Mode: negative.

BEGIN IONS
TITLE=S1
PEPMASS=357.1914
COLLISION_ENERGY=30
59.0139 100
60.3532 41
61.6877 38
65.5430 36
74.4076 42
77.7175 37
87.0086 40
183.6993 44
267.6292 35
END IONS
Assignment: The ion is C18H29O7-. Some main peaks are unassigned, so the spectrum may be mixed. The spectrum may be mixed. Retention time: 1.5 min.

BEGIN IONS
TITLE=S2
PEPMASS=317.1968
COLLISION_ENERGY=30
57.0346 15 C3H5O-
57.9622 12
59.0138 100 C2H3O2-
87.0090 21 C3H3O3-
99.0453 39 C5H7O2-
113.0612 21 C6H9O2-
217.0737 26
235.9737 27
264.7395 15
298.0501 12
317.2002 25 C16H29O6- (precursor)
END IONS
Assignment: Ion formula probably C16H29O6-. Estimated probability 0.61. The spectrum may be mixed. Retention time: 1.5 min.

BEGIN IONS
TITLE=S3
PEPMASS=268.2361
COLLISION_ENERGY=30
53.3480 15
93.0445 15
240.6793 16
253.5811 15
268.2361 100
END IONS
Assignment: The ion is C17H31O2-. What was isolated is the M+1 isotope of that ion. Retention time: 1.5 min.

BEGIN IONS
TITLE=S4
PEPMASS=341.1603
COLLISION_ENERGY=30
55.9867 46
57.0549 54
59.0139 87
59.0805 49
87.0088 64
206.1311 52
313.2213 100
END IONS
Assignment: Ion formula probably C17H25O7-. This scan alone may not settle the call. The spectrum may be mixed. Retention time: 1.5 min.

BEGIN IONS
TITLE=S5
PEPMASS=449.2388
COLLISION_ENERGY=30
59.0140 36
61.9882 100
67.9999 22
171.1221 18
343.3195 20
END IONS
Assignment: Ion formula probably C21H37O10-. This ion alone may not settle the call. Some main peaks are unassigned, so the spectrum may be mixed. The spectrum may be mixed. Retention time: 1.5 min.

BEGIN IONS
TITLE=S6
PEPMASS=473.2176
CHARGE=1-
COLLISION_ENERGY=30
59.0138 100 C2H3O2-
87.0091 3
461.6439 2
END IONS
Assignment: Ion formula probably C26H33O8-. This scan alone may not settle the call. Estimated probability 0.70. Retention time: 1.5 min.

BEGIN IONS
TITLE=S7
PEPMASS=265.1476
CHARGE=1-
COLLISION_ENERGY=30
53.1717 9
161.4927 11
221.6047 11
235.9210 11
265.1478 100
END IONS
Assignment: The ion is C12H25O4S-. This scan alone may not settle the call. Retention time: 1.5 min.

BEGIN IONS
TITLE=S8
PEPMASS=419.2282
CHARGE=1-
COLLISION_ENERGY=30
59.0140 100 C2H3O2-
113.0612 39 C6H9O2-
141.3594 21
258.5627 22
END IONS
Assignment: Ion formula probably C20H35O9-. Estimated probability 0.81. The spectrum may be mixed. Retention time: 1.5 min.

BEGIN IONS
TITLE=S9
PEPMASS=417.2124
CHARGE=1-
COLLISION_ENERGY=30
59.0140 100 C2H3O2-
59.9669 15
75.6929 17
78.2424 16
END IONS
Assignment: The ion is C20H33O9-. This scan alone may not settle the call. Estimated probability 0.95. The spectrum may be mixed. Retention time: 1.5 min.

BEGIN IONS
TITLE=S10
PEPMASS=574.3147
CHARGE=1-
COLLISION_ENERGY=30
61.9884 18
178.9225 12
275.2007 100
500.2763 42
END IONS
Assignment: Ion formula probably C28H49NO9P-. Retention time: 1.5 min.

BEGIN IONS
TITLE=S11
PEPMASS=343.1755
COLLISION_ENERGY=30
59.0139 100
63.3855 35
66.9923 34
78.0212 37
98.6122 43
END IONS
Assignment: Ion formula probably C17H27O7-. Some main peaks are unassigned, so the spectrum may be mixed. The spectrum may be mixed. Retention time: 1.5 min.

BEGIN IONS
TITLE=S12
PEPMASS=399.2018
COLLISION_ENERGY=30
59.0138 100 C2H3O2-
85.9425 21
232.0200 19
234.9744 23
317.7190 23
END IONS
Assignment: Ion formula probably C20H31O8-. Estimated probability 0.90. The spectrum may be mixed. Retention time: 1.5 min.

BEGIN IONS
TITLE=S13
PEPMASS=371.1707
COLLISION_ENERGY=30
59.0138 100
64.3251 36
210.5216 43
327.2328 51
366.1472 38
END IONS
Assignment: The ion is C18H27O8-. This scan alone may not settle the call. Some main peaks are unassigned, so the spectrum may be mixed. The spectrum may be mixed. Retention time: 1.5 min.

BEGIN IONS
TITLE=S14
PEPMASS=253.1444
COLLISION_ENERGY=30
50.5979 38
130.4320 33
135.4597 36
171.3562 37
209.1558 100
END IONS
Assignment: The ion is C14H21O4-. This scan alone may not settle the call. The spectrum may be mixed. Retention time: 1.5 min.

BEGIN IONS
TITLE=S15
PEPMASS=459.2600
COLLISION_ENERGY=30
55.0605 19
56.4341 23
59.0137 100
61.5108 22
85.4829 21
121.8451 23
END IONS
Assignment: Ion formula probably C23H39O9-. This scan alone may not settle the call. Some main peaks are unassigned, so the spectrum may be mixed. The spectrum may be mixed. Retention time: 1.5 min.

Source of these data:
MS platform: Thermo Orbitrap ID-X Tribrid
This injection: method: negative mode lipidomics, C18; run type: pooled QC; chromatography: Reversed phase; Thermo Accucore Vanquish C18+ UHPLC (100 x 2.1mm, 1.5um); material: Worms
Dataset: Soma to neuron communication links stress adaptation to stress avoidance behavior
